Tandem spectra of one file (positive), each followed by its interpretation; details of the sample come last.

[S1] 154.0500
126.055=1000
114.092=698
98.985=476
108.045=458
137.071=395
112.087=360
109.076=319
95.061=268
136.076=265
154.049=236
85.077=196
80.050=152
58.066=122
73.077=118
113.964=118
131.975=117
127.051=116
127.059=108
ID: Likely formula C7H7NO3 ([M+H]+, ion C7H8NO3+). Some main peaks are unassigned, so the spectrum may be mixed. Eluted at 20.7 min.

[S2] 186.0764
88.022=1000
144.066=726 "C6H10NO3+ (loss of C2H2O)"
186.077=628 "C8H12NO4+ (precursor)"
126.055=600 "C6H8NO2+ (loss of C2H4O2)"
122.061=566 "C7H8NO+ (loss of CH2O2 + H2O)"
81.034=281 "C5H5O+ (loss of C3H7NO3)"
83.086=270 "C6H11+ (loss of C2HNO4)"
168.066=269 "C8H10NO3+ (loss of H2O)"
138.056=240 "C7H8NO2+ (loss of CH4O2)"
109.077=185
169.097=177
85.029=166 "C4H5O2+ (loss of C4H7NO2)"
98.061=165 "C5H8NO+ (loss of C3H4O3)"
150.056=162 "C8H8NO2+ (loss of 2 H2O)"
69.034=150 "C4H5O+ (loss of C4H7NO3)"
80.050=128 "C5H6N+ (loss of C3H6O4)"
84.045=106 "C4H6NO+ (loss of C4H6O3)"
128.071=92 "C6H10NO2+ (loss of C2H2O2)"
ID: Ion formula C8H12NO4+; adduct and structure open. (p = 1.00). Eluted at 20.9 min.
Chance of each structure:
- N-Acetyl-D-Mannosamine, CC(=O)NC(C=O)C(O)C(O)C(O)CO as [M+H-2H2O]+ 21%
- 2-Acetamidoglucal, CC(=O)NC1=COC(CO)C(O)C1O as [M+H-H2O]+ 6%
- CC(=O)NC1C2OCC(O2)C(O)C1O as [M+H-H2O]+ 4%
- none of these 69%

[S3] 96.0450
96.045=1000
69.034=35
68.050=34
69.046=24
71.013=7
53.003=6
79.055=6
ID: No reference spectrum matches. No confident formula. Neutral losses: HCN to 69.034, CO to 68.050. Eluted at 20.9 min.

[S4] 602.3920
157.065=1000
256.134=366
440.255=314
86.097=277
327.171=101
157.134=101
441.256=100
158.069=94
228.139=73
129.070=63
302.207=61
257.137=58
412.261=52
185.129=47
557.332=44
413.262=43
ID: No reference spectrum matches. No confident formula. Small ions: 157.065 C11H9O+, 129.070 C10H9+, 86.097 C5H12N+. Possible markers: 86.097 (leucine or isoleucine immonium). Eluted at 21.0 min.

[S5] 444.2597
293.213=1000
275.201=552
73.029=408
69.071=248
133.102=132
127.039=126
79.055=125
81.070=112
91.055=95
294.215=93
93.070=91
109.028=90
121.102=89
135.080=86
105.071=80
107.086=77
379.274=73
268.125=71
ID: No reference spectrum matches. Ranked ion formulas (unconfirmed): C22H38NO8+, score 0.84. If right, neutral C22H34O8, [M+NH4]+. Under C22H38NO8+: assigned ions: 293.213 C18H29O3+, 275.201 C18H27O2+, 135.080 C9H11O+, 133.102 C10H13+, 127.039 C6H7O3+, 121.102 C9H13+, 109.028 C6H5O2+, 107.086 C8H11+, 105.071 C8H9+, 93.070 C7H9+, 91.055 C7H7+, 81.070 C6H9+, 79.055 C6H7+, 73.029 C3H5O2+, 69.071 C5H9+. Eluted at 21.0 min.

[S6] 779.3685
779.368=1000 "C34H60NaO18+ (precursor)"
509.148=284
347.096=266 "C12H20NaO10+"
527.159=262 "C18H32NaO16+"
467.138=117 "C16H28NaO14+"
528.167=62
510.154=45
348.101=18
189.235=16
328.964=16 "C7H5O15+"
337.837=15
ID: Likely formula C34H60O18 ([M+Na]+, ion C34H60NaO18+). This ion alone may not settle the call. (p = 0.82). Eluted at 21.0 min.

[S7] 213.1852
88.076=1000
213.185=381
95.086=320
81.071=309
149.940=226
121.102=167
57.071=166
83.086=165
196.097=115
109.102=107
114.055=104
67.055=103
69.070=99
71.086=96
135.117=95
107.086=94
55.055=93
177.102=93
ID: Likely formula C13H24O2 ([M+H]+, ion C13H25O2+). Eluted at 21.0 min.

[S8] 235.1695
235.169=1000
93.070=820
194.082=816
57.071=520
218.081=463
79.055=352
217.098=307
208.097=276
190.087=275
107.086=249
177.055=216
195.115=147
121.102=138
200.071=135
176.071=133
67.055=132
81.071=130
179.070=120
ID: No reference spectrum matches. No confident formula. Small ions: 121.102 C9H13+, 107.086 C8H11+, 93.070 C7H9+, 81.071 C6H9+, 79.055 C6H7+, 67.055 C5H7+. Eluted at 20.8 min.

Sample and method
Organism or sample type: Cyrtopodium glutiniferum
MS platform: Q Exactive Plus
Preparation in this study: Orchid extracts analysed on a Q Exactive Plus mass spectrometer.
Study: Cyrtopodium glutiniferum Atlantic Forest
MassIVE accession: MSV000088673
